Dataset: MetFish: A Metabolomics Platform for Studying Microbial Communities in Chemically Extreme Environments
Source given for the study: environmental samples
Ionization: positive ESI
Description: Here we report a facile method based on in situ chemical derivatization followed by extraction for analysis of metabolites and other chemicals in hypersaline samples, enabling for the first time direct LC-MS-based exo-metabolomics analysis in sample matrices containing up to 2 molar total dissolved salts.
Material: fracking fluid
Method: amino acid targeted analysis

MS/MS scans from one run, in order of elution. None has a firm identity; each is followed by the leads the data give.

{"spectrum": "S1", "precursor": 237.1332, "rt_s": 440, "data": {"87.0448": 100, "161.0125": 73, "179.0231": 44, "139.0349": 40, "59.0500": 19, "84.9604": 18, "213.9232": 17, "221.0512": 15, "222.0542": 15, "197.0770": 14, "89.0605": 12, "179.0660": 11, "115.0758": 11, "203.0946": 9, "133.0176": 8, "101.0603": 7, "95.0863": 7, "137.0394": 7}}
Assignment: Tentative composition C10H21O6+.

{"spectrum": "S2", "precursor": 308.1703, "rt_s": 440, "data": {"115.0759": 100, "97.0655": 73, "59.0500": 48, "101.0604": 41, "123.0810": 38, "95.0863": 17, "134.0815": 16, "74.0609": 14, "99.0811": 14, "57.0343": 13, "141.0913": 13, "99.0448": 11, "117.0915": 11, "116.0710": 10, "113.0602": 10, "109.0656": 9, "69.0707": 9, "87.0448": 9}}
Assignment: C13H26NO7+; most likely C13H22O7 as [M+NH4]+. No structure assigned.
Annotated peaks: 141.0913 C8H13O2+ | 123.0810 C8H11O+ | 117.0915 C6H13O2+ | 115.0759 C6H11O2+ | 113.0602 C6H9O2+ | 109.0656 C7H9O+ | 101.0604 C5H9O2+ | 99.0811 C6H11O+ | 99.0448 C5H7O2+ | 97.0655 C6H9O+ | 95.0863 C7H11+ | 87.0448 C4H7O2+ | 69.0707 C5H9+ | 59.0500 C3H7O+ | 57.0343 C3H5O+

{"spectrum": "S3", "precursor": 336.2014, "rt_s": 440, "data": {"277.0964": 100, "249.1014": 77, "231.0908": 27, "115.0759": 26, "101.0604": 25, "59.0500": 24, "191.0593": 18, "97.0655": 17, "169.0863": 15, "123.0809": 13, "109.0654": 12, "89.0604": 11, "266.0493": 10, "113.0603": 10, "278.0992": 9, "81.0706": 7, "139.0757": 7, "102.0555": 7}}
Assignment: Tentative composition C15H30NO7+. This ion alone may not settle the call. Much of the strong signal is not assigned to this ion.
